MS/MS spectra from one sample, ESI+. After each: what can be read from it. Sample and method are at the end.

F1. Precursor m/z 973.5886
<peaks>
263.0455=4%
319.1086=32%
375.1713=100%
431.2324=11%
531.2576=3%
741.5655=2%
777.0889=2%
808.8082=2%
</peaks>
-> Tentative composition C58H87O8P2+. Retention 789 s.
Candidates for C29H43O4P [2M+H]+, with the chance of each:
- CC(C)(C)c1cc2c(c(C(C)(C)C)c1)OP(=O)(O)Oc1c(cc(C(C)(C)C)cc1C(C)(C)C)C2 (30%)
- something else (70%)

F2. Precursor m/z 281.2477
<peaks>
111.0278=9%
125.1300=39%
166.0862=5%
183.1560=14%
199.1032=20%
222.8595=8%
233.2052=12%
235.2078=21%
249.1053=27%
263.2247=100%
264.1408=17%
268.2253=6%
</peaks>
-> Ion formula C18H33O2+; adduct and structure open. A better scan would help confirm this. Much of the strong signal is not assigned to this ion. Retention 791 s.

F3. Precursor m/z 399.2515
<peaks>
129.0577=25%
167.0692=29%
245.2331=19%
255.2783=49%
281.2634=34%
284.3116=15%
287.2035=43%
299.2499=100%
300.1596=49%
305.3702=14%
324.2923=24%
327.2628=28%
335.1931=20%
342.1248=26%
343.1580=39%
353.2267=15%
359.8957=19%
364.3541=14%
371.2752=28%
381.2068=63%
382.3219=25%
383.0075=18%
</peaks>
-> Ion formula C18H40O7P+; adduct and structure open. A better scan would help confirm this. Much of the strong signal is not assigned to this ion. Retention 794 s.

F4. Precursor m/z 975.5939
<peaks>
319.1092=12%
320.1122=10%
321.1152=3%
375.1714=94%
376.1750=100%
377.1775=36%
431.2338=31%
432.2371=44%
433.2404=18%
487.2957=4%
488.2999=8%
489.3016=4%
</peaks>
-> Tentative composition C58H87O8P2+. What was isolated is the M+2 isotope of that ion. Retention 803 s.

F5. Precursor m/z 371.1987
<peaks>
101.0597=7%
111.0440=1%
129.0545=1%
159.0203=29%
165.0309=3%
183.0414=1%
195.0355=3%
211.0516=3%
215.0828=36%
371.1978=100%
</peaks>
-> Likely metal adduct ion. Retention 826 s.

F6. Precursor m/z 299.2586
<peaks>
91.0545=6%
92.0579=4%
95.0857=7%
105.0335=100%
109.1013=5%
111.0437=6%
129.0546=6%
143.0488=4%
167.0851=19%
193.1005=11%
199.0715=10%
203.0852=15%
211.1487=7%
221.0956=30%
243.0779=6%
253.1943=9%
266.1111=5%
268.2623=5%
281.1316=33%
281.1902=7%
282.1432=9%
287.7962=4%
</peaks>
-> Tentative composition C18H35O3+. This ion alone may not settle the call. Retention 841 s.

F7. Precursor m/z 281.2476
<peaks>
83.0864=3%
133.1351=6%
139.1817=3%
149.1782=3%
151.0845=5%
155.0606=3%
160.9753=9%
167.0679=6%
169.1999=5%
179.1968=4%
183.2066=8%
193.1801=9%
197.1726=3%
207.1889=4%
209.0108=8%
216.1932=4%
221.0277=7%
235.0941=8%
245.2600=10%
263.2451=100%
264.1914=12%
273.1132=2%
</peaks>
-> Ion formula C18H33O2+; adduct and structure open. A better scan would help confirm this. Much of the strong signal is not assigned to this ion. Retention 851 s.

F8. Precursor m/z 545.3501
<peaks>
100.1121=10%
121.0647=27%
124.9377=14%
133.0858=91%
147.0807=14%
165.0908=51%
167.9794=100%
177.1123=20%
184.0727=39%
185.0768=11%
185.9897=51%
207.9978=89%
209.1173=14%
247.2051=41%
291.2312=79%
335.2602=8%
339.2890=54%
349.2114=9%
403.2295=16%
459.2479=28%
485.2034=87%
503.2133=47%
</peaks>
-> Tentative composition C31H50N2O4P+. This ion alone may not settle the call. Retention 862 s.

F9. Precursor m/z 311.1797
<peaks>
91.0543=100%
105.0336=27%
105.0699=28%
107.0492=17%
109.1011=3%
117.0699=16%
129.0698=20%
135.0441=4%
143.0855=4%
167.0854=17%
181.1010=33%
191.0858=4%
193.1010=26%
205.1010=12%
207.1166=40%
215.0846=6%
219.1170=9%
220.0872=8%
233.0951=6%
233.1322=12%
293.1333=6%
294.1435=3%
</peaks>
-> Losses from the precursor: C6H6 to 233.1322. Tentative composition C24H23+. Retention 863 s.

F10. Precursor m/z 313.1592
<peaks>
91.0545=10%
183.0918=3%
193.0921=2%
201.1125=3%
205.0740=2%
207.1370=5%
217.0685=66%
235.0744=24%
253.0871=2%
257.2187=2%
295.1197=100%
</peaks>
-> Ion formula C23H21O+; adduct and structure open. A better scan would help confirm this. Much of the strong signal is not assigned to this ion. Retention 879 s.

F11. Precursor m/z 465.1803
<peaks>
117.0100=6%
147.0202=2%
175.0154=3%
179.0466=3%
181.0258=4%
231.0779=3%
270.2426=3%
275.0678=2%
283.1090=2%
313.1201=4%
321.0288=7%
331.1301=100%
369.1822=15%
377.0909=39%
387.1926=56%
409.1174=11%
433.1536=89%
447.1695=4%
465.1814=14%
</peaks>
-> Losses from the precursor: CH4O to 433.1536, C4H8 to 409.1174. Retention 894 s.

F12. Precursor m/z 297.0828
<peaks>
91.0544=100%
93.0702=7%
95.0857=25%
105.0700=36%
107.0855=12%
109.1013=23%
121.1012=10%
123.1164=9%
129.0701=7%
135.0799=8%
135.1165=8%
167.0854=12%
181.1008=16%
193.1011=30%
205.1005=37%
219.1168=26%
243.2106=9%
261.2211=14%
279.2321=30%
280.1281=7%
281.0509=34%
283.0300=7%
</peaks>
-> Low-mass fragments fit 107.0855 C8H11+, 105.0700 C8H9+, 95.0857 C7H11+, 93.0702 C7H9+, 91.0544 C7H7+. Commonly read as 91.0544 (benzyl or tropylium), though other structures fit. Retention 895 s.

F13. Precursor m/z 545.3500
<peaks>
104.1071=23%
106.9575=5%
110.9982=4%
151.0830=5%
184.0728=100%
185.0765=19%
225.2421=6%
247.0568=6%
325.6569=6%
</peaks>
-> Tentative composition C31H50N2O4P+. This ion alone may not settle the call. Retention 900 s.

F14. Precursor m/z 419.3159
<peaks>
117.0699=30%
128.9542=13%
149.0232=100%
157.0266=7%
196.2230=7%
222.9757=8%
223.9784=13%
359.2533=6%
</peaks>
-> Fragments: 149.0232 C8H5O3+, 117.0699 C9H9+. Ion C26H43O4+, likely [M+H]+ of C26H42O4; structure open. Likely class: Benzene and substituted derivatives. Retention 918 s.
Candidates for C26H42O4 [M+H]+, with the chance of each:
- Diisononyl phthalate, CC(C)CCCCCCOC(=O)c1ccccc1C(=O)OCCCCCCC(C)C (15%)
- Octyl decyl phthalate, CCCCCCCCCCOC(=O)c1ccccc1C(=O)OCCCCCCCC (5%)
- something else (80%)

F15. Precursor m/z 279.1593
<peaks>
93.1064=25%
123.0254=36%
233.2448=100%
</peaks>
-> Ion formula C16H23O4+; adduct and structure open. A better scan would help confirm this. Retention 920 s.

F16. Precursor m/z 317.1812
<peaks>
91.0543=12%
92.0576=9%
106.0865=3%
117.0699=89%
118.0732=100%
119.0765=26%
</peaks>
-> Low-mass fragments fit 117.0699 C9H9+, 91.0543 C7H7+. Retention 931 s.

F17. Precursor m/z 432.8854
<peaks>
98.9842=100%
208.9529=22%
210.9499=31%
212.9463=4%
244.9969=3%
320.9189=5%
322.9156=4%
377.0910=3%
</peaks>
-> Likely inorganic or metal-containing ion. Retention 939 s.

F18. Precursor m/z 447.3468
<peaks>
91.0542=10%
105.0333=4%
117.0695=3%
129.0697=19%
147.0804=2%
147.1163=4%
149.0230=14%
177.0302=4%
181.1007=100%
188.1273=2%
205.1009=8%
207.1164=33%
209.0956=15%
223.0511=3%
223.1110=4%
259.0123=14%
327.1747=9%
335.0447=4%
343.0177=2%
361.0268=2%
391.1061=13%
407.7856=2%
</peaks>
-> Main product ions: 209.0956 C15H13O+, 207.1164 C16H15+, 181.1007 C14H13+, 149.0230 C8H5O3+, 129.0697 C10H9+, 91.0542 C7H7+. Tentative composition C28H47O4+. Likely class: Benzene and substituted derivatives. Retention 958 s.

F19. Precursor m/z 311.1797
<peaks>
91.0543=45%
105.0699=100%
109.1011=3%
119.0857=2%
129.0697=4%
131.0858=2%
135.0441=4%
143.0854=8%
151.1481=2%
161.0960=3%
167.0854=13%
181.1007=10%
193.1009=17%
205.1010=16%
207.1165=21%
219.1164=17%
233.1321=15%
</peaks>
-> Losses from the precursor: C6H6 to 233.1321. Tentative formulas, best first: C24H23+, score 0.79; C16H27N2O2S+, score 0.18. Under C24H23+: fragments: 207.1165 C16H15+, 193.1009 C15H13+, 105.0699 C8H9+, 91.0543 C7H7+. Retention 963 s.

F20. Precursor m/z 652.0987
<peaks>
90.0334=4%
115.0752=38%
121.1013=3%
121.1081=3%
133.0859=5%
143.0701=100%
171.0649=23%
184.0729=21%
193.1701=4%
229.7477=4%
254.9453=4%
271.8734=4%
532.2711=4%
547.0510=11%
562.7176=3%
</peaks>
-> Low-mass fragments fit 133.0859 C6H13O3+. Retention 975 s.

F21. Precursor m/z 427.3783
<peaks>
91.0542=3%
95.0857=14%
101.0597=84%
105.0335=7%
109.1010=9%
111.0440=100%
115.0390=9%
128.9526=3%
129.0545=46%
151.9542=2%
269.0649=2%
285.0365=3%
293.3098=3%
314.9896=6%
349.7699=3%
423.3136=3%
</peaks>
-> Ion C26H51O4+, likely [M+H]+ of C26H50O4; structure open. Likely class: Fatty Acyls. Retention 985 s.
Candidates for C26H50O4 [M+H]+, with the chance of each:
- bis(8-methylnonyl) hexanedioate, CC(C)CCCCCCCOC(=O)CCCCC(=O)OCCCCCCCC(C)C (21%)
- didecyl hexanedioate, CCCCCCCCCCOC(=O)CCCCC(=O)OCCCCCCCCCC (8%)
- bis(5-methyl-2-propan-2-ylhexyl) hexanedioate, CC(C)CCC(COC(=O)CCCCC(=O)OCC(CCC(C)C)C(C)C)C(C)C (3%)
- something else (68%)

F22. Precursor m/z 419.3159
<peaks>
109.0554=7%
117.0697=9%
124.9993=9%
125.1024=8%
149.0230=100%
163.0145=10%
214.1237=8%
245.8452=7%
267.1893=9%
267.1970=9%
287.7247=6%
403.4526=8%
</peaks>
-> Ion C26H43O4+, likely [M+H]+ of C26H42O4; structure open. Likely class: Benzene and substituted derivatives. Retention 987 s.

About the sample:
Organism or sample type: Homo sapiens
MS platform: LTQ Orbitrap Velos
Preparation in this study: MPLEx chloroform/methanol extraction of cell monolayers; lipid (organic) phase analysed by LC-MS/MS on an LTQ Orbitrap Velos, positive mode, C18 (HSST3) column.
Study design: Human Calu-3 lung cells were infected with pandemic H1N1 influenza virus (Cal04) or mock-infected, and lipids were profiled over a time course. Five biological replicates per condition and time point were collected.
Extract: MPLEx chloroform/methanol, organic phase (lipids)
Treatment: pandemic H1N1 influenza virus (Cal04)
Time: 36 h
Material: cultured lung cells, lipid extract
Method: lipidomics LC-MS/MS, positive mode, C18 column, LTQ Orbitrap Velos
Strain: Calu-3
Data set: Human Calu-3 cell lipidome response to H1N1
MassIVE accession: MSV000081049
